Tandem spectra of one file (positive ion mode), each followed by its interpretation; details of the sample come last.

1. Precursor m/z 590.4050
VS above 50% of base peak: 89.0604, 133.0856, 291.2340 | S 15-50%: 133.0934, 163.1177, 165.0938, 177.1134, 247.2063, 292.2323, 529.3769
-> Tentative composition C34H56NO7+. This scan alone may not settle the call. It comes off at 10.4 min.
Annotated peaks: m/z 291.2340 C19H31O2+; m/z 247.2063 C17H27O+

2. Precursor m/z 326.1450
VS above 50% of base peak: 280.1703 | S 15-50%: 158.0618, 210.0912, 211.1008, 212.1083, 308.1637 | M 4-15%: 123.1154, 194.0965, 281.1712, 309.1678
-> Probably not a sample metabolite as such: calcium adduct ion, CaC16H25NO2Na+. It comes off at 7.1 min.

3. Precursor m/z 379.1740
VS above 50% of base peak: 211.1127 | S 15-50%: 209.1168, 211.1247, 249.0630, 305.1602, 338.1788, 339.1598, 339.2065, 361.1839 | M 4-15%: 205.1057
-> Tentative composition C20H27O7+. It comes off at 7.6 min.

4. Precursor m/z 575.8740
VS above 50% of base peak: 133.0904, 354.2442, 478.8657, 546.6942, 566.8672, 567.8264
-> Likely inorganic or metal-containing ion. It comes off at 5.8 min.

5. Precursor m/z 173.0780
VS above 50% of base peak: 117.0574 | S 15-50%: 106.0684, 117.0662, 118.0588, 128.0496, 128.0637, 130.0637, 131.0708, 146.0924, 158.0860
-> Tentative composition C6H14NaO4+. The call may need more than this one scan. Some main peaks are unassigned, so the spectrum may be mixed. It comes off at 3.6 min.

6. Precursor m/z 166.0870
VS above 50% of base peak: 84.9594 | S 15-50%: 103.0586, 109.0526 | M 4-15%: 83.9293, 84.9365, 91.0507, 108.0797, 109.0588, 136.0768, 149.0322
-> Tentative composition C9H12NO2+. Some main peaks are unassigned, so the spectrum may be mixed. It comes off at 3.7 min.

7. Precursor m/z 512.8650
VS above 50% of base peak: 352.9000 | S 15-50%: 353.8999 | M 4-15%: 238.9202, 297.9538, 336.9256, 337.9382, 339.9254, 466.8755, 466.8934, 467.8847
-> Likely inorganic or metal-containing ion. It comes off at 0.4 min.

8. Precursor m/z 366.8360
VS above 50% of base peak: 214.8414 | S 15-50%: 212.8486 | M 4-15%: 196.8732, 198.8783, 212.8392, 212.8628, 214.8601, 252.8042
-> Likely inorganic or metal-containing ion. It comes off at 0.4 min.

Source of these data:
Source given for the study: cover crops
Preparation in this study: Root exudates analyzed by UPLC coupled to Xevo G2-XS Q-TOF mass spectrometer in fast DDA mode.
This injection: material: root exudate
Study: CoverCrop RootExudates LCMS/MS DDA
